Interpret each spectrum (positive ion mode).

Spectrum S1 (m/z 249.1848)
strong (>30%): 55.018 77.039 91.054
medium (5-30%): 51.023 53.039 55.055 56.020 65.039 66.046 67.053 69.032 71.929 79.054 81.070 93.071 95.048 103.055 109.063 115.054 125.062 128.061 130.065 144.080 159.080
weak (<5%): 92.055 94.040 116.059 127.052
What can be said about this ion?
Likely formula C16H24O2 ([M+H]+, ion C16H25O2+). Confidence 0.82. It comes off at 99 s.
Peaks:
115.054: C9H7+
109.063: C7H9O+
103.055: C8H7+
95.048: C6H7O+
91.054: C7H7+
81.070: C6H9+
79.054: C6H7+
77.039: C6H5+
67.053: C5H7+
65.039: C5H5+
55.055: C4H7+
55.018: C3H3O+
51.023: C4H3+

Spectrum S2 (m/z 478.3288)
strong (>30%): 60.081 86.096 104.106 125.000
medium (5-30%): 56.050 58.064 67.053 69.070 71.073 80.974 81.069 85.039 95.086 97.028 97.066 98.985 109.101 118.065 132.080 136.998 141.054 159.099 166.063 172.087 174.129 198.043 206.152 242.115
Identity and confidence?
Ion formula probably C24H49NO6P+. Confidence 0.90. It comes off at 90 s.
Peaks:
242.115: C8H21NO5P+
198.043: C9H11O3P+•
166.063: C5H13NO3P+
141.054: C7H9O3+
132.080: C9H10N+
125.000: C2H6O4P+
118.065: C8H8N+
109.101: C8H13+
104.106: C5H14NO+
98.985: H4O4P+
97.028: C5H5O2+
86.096: C5H12N+
81.069: C6H9+
80.974: H2O3P+
69.070: C5H9+
67.053: C5H7+
60.081: C3H10N+
58.064: C3H8N+
56.050: C3H6N+

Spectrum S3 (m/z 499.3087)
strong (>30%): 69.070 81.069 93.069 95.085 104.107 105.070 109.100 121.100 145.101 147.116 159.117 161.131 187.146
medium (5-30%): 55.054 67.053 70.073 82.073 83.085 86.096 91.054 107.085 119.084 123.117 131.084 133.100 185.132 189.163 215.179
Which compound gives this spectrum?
Small ions: 161.131 C12H17+, 147.116 C11H15+, 145.101 C11H13+, 133.100 C10H13+, 131.084 C10H11+, 123.117 C9H15+, 121.100 C9H13+, 119.084 C9H11+, 109.100 C8H13+, 107.085 C8H11+, 105.070 C8H9+, 104.107 C5H14NO+, 95.085 C7H11+, 93.069 C7H9+, 91.054 C7H7+, 86.096 C5H12N+, 83.085 C6H11+, 81.069 C6H9+, 69.070 C5H9+, 67.053 C5H7+, 55.054 C4H7+. It comes off at 56 s.

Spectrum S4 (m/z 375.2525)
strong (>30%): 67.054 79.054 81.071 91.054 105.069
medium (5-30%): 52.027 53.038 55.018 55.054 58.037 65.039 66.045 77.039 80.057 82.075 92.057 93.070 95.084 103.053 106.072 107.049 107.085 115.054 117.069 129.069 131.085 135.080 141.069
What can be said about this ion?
Likely formula C23H34O4 ([M+H]+, ion C23H35O4+). Confidence 0.71. It comes off at 82 s.
Peaks:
141.069: C11H9+
135.080: C9H11O+
131.085: C10H11+
129.069: C10H9+
117.069: C9H9+
115.054: C9H7+
107.085: C8H11+
107.049: C7H7O+
105.069: C8H9+
103.053: C8H7+
93.070: C7H9+
91.054: C7H7+
79.054: C6H7+
77.039: C6H5+
67.054: C5H7+
65.039: C5H5+
55.054: C4H7+
55.018: C3H3O+
53.038: C4H5+

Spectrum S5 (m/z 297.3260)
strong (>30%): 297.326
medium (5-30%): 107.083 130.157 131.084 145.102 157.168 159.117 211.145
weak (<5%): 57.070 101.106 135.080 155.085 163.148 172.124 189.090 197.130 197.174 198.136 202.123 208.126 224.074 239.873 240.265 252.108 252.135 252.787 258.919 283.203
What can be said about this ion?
Small ions: 57.070 C4H9+. It comes off at 121 s.

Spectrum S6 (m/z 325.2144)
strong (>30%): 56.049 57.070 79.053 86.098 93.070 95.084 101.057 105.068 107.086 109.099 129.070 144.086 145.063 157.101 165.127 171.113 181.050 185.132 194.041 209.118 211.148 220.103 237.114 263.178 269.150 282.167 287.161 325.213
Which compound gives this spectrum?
Neutral losses: C4H8 to 269.150. Small ions: 165.127 C11H17O+, 157.101 C12H13+, 129.070 C10H9+, 95.084 C7H11+, 93.070 C7H9+, 79.053 C6H7+, 57.070 C4H9+, 56.049 C3H6N+. It comes off at 136 s.

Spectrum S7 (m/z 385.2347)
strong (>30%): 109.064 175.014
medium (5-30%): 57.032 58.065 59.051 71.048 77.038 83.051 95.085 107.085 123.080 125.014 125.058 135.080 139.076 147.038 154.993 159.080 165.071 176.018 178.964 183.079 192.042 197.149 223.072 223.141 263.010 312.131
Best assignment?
Ion formula probably C22H34NaO4+. It comes off at 70 s.

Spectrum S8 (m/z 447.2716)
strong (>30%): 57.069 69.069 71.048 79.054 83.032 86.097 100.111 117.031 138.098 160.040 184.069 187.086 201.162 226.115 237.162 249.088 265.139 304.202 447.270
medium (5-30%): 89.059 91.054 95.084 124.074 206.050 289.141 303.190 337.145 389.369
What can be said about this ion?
Small ions: 100.111 C6H14N+, 95.084 C7H11+, 91.054 C7H7+, 89.059 C4H9O2+, 86.097 C5H12N+, 79.054 C6H7+, 69.069 C5H9+. It comes off at 67 s.

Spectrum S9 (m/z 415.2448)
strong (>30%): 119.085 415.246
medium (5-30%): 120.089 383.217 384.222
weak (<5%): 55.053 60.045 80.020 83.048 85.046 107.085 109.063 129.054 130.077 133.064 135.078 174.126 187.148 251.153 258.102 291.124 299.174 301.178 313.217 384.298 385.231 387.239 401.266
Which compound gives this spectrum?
Small ions: 119.085 C9H11+. It comes off at 88 s.

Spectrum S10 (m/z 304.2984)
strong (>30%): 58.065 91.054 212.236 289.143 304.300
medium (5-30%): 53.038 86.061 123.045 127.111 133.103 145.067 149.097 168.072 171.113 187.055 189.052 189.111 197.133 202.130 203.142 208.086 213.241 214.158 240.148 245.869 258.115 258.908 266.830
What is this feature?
[M]+ of C21H38N; a weak lead is Benzododecinium, CCCCCCCCCCCC[N+](C)(C)Cc1ccccc1 or something close to it. It comes off at 91 s.

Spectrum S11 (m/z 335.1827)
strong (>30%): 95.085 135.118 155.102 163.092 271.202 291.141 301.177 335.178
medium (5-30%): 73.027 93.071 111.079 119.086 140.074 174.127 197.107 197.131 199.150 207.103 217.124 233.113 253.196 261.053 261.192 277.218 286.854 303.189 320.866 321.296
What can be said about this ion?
Small ions: 174.127 C12H16N+, 119.086 C9H11+, 95.085 C7H11+, 73.027 C3H5O2+. It comes off at 140 s.

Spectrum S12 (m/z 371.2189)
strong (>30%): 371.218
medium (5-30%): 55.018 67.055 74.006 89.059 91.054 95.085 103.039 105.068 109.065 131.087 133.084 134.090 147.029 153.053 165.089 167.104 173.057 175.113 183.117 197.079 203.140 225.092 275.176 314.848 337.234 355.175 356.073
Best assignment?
Ion formula probably C21H32NaO4+. Confidence 0.89. It comes off at 128 s.
Peaks:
371.218: C21H32NaO4+ (precursor)
203.140: C12H20NaO+
197.079: C10H13O4+
183.117: C14H15+
173.057: C9H10NaO2+
167.104: C8H16NaO2+
109.065: C7H9O+
103.039: C4H7O3+
95.085: C7H11+
91.054: C7H7+
55.018: C3H3O+

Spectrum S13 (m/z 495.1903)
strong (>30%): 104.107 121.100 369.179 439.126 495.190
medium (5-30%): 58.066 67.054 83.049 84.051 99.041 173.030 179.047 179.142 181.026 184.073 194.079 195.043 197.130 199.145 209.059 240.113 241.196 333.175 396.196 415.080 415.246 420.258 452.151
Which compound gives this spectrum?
Neutral losses: C4H8 to 439.126. Small ions: 121.100 C9H13+, 104.107 C5H14NO+, 83.049 C5H7O+, 67.054 C5H7+. It comes off at 86 s.

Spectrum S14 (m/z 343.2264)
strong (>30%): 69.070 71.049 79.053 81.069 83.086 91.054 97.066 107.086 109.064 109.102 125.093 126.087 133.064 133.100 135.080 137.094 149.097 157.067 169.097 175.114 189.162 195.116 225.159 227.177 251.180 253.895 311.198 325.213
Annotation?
Neutral losses: CH4O to 311.198. Small ions: 135.080 C9H11O+, 133.100 C10H13+, 107.086 C8H11+, 91.054 C7H7+, 83.086 C6H11+, 81.069 C6H9+, 71.049 C4H7O+, 69.070 C5H9+. It comes off at 137 s.

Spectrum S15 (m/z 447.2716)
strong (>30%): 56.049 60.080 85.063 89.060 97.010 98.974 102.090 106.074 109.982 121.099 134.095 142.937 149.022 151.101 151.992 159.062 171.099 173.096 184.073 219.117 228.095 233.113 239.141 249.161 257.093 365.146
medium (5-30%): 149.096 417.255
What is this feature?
Small ions: 149.096 C10H13O+, 134.095 C9H12N+, 89.060 C4H9O2+, 60.080 C3H10N+, 56.049 C3H6N+. It comes off at 93 s.

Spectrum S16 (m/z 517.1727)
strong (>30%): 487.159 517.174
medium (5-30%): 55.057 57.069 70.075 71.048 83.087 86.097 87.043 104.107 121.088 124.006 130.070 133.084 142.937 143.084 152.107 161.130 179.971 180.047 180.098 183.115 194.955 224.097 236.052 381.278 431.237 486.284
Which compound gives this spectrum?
Neutral losses: CH2O to 487.159. Small ions: 152.107 C9H14NO+, 104.107 C5H14NO+, 87.043 C4H7O2+, 86.097 C5H12N+, 57.069 C4H9+. It comes off at 85 s.

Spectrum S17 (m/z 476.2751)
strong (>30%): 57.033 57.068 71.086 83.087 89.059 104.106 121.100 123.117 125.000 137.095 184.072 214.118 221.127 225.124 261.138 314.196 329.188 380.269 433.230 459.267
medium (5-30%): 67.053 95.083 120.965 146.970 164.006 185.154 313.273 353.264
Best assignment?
A weak lead: LPE 16:0, C21H44NO7P, [M+Na]+. A better scan would help confirm this. Confidence 0.68. It comes off at 135 s.
Peaks:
433.230: C19H39NaO7P+ loss of C2H5N
353.264: C19H38NaO4+
313.273: C19H37O3+
137.095: C9H13O+
125.000: C2H6O4P+
123.117: C9H15+
104.106: C5H14NO+
89.059: C4H9O2+
71.086: C5H11+
67.053: C5H7+
57.033: C3H5O+

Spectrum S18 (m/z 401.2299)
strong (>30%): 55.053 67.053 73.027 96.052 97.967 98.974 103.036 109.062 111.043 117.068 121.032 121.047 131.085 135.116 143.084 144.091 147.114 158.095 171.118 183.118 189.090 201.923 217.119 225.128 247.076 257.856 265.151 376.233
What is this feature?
Ion formula probably C22H34NaO5+. It comes off at 71 s.

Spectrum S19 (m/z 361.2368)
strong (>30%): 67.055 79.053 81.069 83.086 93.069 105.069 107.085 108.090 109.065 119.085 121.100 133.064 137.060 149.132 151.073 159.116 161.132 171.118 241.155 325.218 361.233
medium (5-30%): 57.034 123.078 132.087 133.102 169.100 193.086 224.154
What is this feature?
Likely formula C22H32O4 ([M+H]+, ion C22H33O4+). Confidence 0.84. It comes off at 82 s.
Peaks:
361.233: C22H33O4+ (precursor)
224.154: C17H20+•
193.086: C11H13O3+
169.100: C13H13+
161.132: C12H17+
159.116: C12H15+
149.132: C11H17+
137.060: C8H9O2+
133.064: C9H9O+
121.100: C9H13+
119.085: C9H11+
109.065: C7H9O+
107.085: C8H11+
105.069: C8H9+
93.069: C7H9+
83.086: C6H11+
79.053: C6H7+
67.055: C5H7+
57.034: C3H5O+

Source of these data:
Sample origin: Tunicata
Instrument: 6545 Q-TOF LC/MS
Preparation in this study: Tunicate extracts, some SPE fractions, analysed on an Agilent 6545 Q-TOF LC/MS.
Method: Agilent 6545 Q-TOF LC/MS
Material: tunicate
Data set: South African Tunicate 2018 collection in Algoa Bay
Keywords: tunicate, Didemnum, lissoclinum, Proteobacteria, Natural Product, South African
